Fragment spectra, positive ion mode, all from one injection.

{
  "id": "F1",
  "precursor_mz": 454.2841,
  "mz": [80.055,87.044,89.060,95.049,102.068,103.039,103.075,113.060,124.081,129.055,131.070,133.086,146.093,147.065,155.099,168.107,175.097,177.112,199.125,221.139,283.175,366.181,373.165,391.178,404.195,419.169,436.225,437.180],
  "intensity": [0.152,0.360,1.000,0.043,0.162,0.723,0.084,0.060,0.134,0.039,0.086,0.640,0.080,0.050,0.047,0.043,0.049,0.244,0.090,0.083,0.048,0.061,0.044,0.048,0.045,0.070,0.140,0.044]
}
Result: By mass alone: 147.065 C6H11O4+, 131.070 C6H11O3+, 113.060 C6H9O2+, 103.075 C5H11O2+, 103.039 C4H7O3+, 89.060 C4H9O2+, 87.044 C4H7O2+. Often a marker: 89.060 (polyethylene glycol unit); isomers are possible. Retention 5.9 min.

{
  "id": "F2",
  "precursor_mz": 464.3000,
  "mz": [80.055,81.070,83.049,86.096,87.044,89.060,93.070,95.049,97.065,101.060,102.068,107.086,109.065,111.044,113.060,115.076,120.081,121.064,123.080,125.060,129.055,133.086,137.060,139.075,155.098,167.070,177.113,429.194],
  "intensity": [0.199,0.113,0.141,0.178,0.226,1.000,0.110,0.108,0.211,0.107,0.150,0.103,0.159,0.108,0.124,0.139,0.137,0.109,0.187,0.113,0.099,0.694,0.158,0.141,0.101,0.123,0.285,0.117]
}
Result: Tentative formulas, best first: C26H42NO6+ (score 0.32, explains 91%). By mass alone: 137.060 C8H9O2+, 129.055 C6H9O3+, 125.060 C7H9O2+, 121.064 C8H9O+, 120.081 C8H10N+, 115.076 C6H11O2+, 113.060 C6H9O2+, 111.044 C6H7O2+, 109.065 C7H9O+, 107.086 C8H11+, 101.060 C5H9O2+, 97.065 C6H9O+, 95.049 C6H7O+, 93.070 C7H9+, 89.060 C4H9O2+, 87.044 C4H7O2+, 86.096 C5H12N+, 83.049 C5H7O+, 81.070 C6H9+. Often a marker: 89.060 (polyethylene glycol unit), 86.096 (leucine or isoleucine immonium); isomers are possible. Retention 5.9 min.

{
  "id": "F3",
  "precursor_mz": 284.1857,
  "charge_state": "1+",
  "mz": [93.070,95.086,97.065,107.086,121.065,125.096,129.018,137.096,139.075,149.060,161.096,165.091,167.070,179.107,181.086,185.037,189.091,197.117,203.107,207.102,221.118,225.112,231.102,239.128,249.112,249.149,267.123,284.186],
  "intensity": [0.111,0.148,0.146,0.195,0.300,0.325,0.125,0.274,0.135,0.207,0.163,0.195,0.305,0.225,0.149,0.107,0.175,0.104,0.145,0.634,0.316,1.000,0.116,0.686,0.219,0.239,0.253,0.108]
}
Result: Ion C15H26NO4+, likely [M+NH4]+ of C15H22O4; structure open. Retention 6.0 min.
Peak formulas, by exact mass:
m/z 93.070 C7H9+
m/z 95.086 C7H11+
m/z 97.065 C6H9O+
m/z 107.086 C8H11+
m/z 121.065 C8H9O+
m/z 125.096 C8H13O+
m/z 129.018 C5H5O4+
m/z 139.075 C8H11O2+
m/z 149.060 C9H9O2+
m/z 165.091 C10H13O2+
m/z 167.070 C9H11O3+
m/z 179.107 C11H15O2+
m/z 181.086 C10H13O3+
m/z 189.091 C12H13O2+
m/z 197.117 C11H17O3+
m/z 203.107 C13H15O2+
m/z 207.102 C12H15O3+
m/z 221.118 C13H17O3+
m/z 225.112 C12H17O4+
m/z 239.128 C13H19O4+
m/z 249.149 C15H21O3+
m/z 284.186 C15H26NO4+ precursor

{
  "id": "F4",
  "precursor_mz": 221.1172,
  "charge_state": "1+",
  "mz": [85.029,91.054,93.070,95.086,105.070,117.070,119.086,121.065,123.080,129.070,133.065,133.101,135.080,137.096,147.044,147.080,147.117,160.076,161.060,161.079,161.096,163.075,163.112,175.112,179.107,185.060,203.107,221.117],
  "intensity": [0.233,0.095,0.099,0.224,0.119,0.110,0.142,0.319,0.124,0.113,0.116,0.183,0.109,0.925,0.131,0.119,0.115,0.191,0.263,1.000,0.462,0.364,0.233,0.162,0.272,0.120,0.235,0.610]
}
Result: Composition C13H17O3+; not identified further. Retention 6.0 min.
Peak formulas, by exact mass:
m/z 85.029 C4H5O2+
m/z 91.054 C7H7+
m/z 93.070 C7H9+
m/z 95.086 C7H11+
m/z 105.070 C8H9+
m/z 117.070 C9H9+
m/z 119.086 C9H11+
m/z 121.065 C8H9O+
m/z 129.070 C10H9+
m/z 133.065 C9H9O+
m/z 135.080 C9H11O+
m/z 147.044 C9H7O2+
m/z 147.080 C10H11O+
m/z 147.117 C11H15+
m/z 161.060 C10H9O2+
m/z 161.096 C11H13O+
m/z 163.075 C10H11O2+
m/z 163.112 C11H15O+
m/z 175.112 C12H15O+
m/z 179.107 C11H15O2+
m/z 203.107 C13H15O2+
m/z 221.117 C13H17O3+ precursor

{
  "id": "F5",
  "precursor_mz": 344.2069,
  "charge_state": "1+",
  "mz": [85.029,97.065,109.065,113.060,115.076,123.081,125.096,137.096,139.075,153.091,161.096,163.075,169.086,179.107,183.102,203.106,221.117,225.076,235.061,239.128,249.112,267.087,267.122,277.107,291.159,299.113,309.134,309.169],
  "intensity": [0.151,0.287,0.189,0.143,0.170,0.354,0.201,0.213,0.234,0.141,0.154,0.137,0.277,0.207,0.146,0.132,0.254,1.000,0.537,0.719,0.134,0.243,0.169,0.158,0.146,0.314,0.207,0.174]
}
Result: Ion C17H30NO6+, likely [M+NH4]+ of C17H26O6; structure open. This scan alone may not settle the call. Retention 5.9 min.
Peak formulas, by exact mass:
m/z 85.029 C4H5O2+
m/z 97.065 C6H9O+
m/z 109.065 C7H9O+
m/z 113.060 C6H9O2+
m/z 115.076 C6H11O2+
m/z 125.096 C8H13O+
m/z 139.075 C8H11O2+
m/z 153.091 C9H13O2+
m/z 161.096 C11H13O+
m/z 163.075 C10H11O2+
m/z 169.086 C9H13O3+
m/z 179.107 C11H15O2+
m/z 183.102 C10H15O3+
m/z 239.128 C13H19O4+
m/z 249.112 C14H17O4+
m/z 291.159 C17H23O4+
m/z 309.169 C17H25O5+

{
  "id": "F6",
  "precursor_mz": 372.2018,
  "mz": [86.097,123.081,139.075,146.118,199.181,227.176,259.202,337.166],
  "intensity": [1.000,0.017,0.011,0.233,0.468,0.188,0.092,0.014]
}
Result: Composition C18H30NO7+; not identified further. This scan alone may not settle the call. Retention 5.8 min.

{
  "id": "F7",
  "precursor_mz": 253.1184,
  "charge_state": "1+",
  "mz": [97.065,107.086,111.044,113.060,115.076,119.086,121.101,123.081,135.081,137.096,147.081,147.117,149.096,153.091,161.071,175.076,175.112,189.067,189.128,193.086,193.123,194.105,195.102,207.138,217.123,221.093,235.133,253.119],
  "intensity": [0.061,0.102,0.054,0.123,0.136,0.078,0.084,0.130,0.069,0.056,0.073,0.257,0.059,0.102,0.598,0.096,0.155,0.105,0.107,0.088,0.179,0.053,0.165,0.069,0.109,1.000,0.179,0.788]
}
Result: Ion C12H17N2O4+, likely [M+H]+ of C12H16N2O4; structure open. Retention 5.6 min.
Peak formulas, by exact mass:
m/z 97.065 C6H9O+
m/z 107.086 C8H11+
m/z 111.044 C6H7O2+
m/z 113.060 C6H9O2+
m/z 115.076 C6H11O2+
m/z 119.086 C9H11+
m/z 135.081 C9H11O+
m/z 147.081 C10H11O+
m/z 147.117 C11H15+
m/z 149.096 C10H13O+
m/z 153.091 C9H13O2+
m/z 161.071 C9H9N2O+
m/z 175.076 C11H11O2+
m/z 189.067 C10H9N2O2+
m/z 193.086 C11H13O3+
m/z 195.102 C11H15O3+
m/z 221.093 C11H13N2O3+
m/z 253.119 C12H17N2O4+ precursor

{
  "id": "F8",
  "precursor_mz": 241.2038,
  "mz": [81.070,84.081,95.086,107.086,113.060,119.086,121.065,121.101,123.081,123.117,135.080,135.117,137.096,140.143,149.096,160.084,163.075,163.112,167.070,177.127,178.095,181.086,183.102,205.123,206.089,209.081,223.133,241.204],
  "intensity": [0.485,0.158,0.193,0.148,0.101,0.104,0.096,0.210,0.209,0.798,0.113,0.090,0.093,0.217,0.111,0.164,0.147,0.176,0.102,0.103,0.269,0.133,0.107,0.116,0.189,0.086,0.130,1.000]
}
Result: By mass alone: 140.143 C9H18N+, 84.081 C5H10N+. Often a marker: 84.081 (lysine or pipecolate immonium); isomers are possible. Retention 5.6 min.

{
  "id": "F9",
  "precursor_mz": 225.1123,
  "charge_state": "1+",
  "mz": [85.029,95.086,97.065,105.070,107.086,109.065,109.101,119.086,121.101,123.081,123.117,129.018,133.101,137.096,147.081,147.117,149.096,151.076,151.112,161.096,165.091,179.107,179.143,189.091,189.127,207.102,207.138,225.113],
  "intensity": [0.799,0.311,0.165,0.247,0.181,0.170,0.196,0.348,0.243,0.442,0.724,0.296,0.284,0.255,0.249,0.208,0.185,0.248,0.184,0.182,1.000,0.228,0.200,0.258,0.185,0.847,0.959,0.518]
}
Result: Ion C12H17O4+, likely [M+H]+ of C12H16O4; structure open. Retention 5.8 min.
Peak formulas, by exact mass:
m/z 85.029 C4H5O2+
m/z 95.086 C7H11+
m/z 97.065 C6H9O+
m/z 105.070 C8H9+
m/z 107.086 C8H11+
m/z 109.065 C7H9O+
m/z 109.101 C8H13+
m/z 119.086 C9H11+
m/z 123.117 C9H15+
m/z 129.018 C5H5O4+
m/z 147.081 C10H11O+
m/z 147.117 C11H15+
m/z 149.096 C10H13O+
m/z 151.076 C9H11O2+
m/z 151.112 C10H15O+
m/z 161.096 C11H13O+
m/z 165.091 C10H13O2+
m/z 179.107 C11H15O2+
m/z 189.091 C12H13O2+
m/z 207.102 C12H15O3+
m/z 225.113 C12H17O4+ precursor

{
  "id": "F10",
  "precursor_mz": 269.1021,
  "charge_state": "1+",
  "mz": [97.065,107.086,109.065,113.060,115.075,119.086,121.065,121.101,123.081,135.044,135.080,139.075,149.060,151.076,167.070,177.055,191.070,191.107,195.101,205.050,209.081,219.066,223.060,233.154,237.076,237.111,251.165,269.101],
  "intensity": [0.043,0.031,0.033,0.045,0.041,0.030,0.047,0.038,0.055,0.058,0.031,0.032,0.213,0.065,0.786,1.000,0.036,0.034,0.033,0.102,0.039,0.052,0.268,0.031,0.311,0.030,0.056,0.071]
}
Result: Ion C13H17O6+, likely [M+H]+ of C13H16O6; structure open. Retention 5.7 min.
Peak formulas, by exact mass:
m/z 97.065 C6H9O+
m/z 113.060 C6H9O2+
m/z 115.075 C6H11O2+
m/z 121.065 C8H9O+
m/z 135.044 C8H7O2+
m/z 149.060 C9H9O2+
m/z 151.076 C9H11O2+
m/z 167.070 C9H11O3+
m/z 177.055 C10H9O3+
m/z 205.050 C11H9O4+
m/z 219.066 C12H11O4+
m/z 223.060 C11H11O5+
m/z 237.076 C12H13O5+
m/z 269.101 C13H17O6+ precursor

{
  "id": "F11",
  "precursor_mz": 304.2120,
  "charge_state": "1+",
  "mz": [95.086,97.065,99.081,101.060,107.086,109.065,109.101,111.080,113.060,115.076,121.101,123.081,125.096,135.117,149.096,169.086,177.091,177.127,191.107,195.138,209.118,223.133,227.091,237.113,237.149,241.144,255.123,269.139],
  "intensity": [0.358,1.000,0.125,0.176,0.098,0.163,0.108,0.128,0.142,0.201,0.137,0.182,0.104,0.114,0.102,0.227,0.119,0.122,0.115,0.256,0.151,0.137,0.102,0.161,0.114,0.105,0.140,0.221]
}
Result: Ion formula probably C15H30NO5+. Retention 5.9 min.
Peak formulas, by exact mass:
m/z 95.086 C7H11+
m/z 97.065 C6H9O+
m/z 99.081 C6H11O+
m/z 101.060 C5H9O2+
m/z 107.086 C8H11+
m/z 109.065 C7H9O+
m/z 109.101 C8H13+
m/z 111.080 C7H11O+
m/z 113.060 C6H9O2+
m/z 115.076 C6H11O2+
m/z 125.096 C8H13O+
m/z 135.117 C10H15+
m/z 149.096 C10H13O+
m/z 177.127 C12H17O+
m/z 191.107 C12H15O2+
m/z 195.138 C12H19O2+
m/z 209.118 C12H17O3+
m/z 223.133 C13H19O3+
m/z 237.149 C14H21O3+
m/z 241.144 C13H21O4+

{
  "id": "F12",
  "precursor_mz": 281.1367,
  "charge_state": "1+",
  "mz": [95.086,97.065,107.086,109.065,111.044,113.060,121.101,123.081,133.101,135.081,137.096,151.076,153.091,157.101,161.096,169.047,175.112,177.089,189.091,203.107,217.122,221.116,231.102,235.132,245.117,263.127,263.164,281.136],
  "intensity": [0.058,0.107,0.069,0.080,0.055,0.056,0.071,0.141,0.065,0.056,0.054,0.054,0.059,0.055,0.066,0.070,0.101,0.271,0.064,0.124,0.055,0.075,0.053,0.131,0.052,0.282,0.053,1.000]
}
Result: Tentative formulas, best first: C13H22NaO5+ (score 0.20, explains 77%). Precursor loses H2O to 263.127, 2 H2O to 245.117, CH2O2 to 235.132, C2H4O2 to 221.116. By mass alone: 157.101 C12H13+, 153.091 C9H13O2+, 151.076 C9H11O2+, 135.081 C9H11O+, 113.060 C6H9O2+, 111.044 C6H7O2+, 109.065 C7H9O+, 107.086 C8H11+, 97.065 C6H9O+, 95.086 C7H11+. Retention 5.9 min.

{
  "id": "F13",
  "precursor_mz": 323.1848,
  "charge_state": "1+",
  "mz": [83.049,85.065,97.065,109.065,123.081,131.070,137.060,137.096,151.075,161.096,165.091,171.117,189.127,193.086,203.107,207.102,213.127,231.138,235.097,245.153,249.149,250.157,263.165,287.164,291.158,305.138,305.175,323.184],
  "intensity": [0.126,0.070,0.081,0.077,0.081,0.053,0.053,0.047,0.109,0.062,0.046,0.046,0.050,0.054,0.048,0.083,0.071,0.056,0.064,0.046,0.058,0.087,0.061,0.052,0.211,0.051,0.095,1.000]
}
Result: Ion formula probably C18H27O5+. Retention 6.0 min.
Peak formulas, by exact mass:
m/z 83.049 C5H7O+
m/z 85.065 C5H9O+
m/z 97.065 C6H9O+
m/z 109.065 C7H9O+
m/z 131.070 C6H11O3+
m/z 137.060 C8H9O2+
m/z 151.075 C9H11O2+
m/z 161.096 C11H13O+
m/z 165.091 C10H13O2+
m/z 171.117 C13H15+
m/z 189.127 C13H17O+
m/z 193.086 C11H13O3+
m/z 203.107 C13H15O2+
m/z 207.102 C12H15O3+
m/z 213.127 C15H17O+
m/z 231.138 C15H19O2+
m/z 235.097 C13H15O4+
m/z 245.153 C16H21O2+
m/z 249.149 C15H21O3+
m/z 250.157 C15H22O3+•
m/z 263.165 C16H23O3+
m/z 287.164 C18H23O3+
m/z 291.158 C17H23O4+
m/z 305.175 C18H25O4+
m/z 323.184 C18H27O5+ precursor

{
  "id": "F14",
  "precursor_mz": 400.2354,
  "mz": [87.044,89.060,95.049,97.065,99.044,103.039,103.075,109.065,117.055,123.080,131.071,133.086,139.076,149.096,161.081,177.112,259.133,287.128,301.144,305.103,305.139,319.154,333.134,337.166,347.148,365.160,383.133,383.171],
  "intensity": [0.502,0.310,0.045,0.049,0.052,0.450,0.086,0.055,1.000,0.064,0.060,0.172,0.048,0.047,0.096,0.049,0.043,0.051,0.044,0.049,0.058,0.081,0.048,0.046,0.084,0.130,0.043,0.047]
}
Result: By mass alone: 161.081 C7H13O4+, 131.071 C6H11O3+, 117.055 C5H9O3+, 109.065 C7H9O+, 103.075 C5H11O2+, 103.039 C4H7O3+, 99.044 C5H7O2+, 89.060 C4H9O2+, 87.044 C4H7O2+. Often a marker: 89.060 (polyethylene glycol unit); isomers are possible. Retention 5.5 min.

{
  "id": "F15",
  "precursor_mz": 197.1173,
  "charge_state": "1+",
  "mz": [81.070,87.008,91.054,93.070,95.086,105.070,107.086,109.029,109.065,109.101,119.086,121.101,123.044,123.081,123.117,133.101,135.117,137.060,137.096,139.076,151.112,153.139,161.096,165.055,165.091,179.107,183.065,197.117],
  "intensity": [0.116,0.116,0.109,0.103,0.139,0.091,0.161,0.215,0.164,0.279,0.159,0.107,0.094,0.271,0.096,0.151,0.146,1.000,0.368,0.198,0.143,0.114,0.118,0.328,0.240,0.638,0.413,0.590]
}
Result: Ion C11H17O3+, likely [M+H]+ of C11H16O3; structure open. Retention 5.9 min.
Candidates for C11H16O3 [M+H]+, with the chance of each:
Loliolide, CC1(C)CC(O)CC2(C)OC(=O)C=C12, p=0.28
not listed, p=0.72
Peak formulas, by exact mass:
m/z 81.070 C6H9+
m/z 87.008 C3H3O3+
m/z 91.054 C7H7+
m/z 93.070 C7H9+
m/z 95.086 C7H11+
m/z 105.070 C8H9+
m/z 107.086 C8H11+
m/z 109.029 C6H5O2+
m/z 109.065 C7H9O+
m/z 109.101 C8H13+
m/z 119.086 C9H11+
m/z 123.044 C7H7O2+
m/z 123.117 C9H15+
m/z 135.117 C10H15+
m/z 137.060 C8H9O2+
m/z 139.076 C8H11O2+
m/z 151.112 C10H15O+
m/z 161.096 C11H13O+
m/z 165.091 C10H13O2+
m/z 179.107 C11H15O2+
m/z 197.117 C11H17O3+ precursor

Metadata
Organism: Pseudo-nitzschia cuspidata
MS platform: Q Exactive
Treatment: jasmonic acid
Method: Q Exactive
Data set: 220420 PcuspJA EnvMetabOrbi
Repository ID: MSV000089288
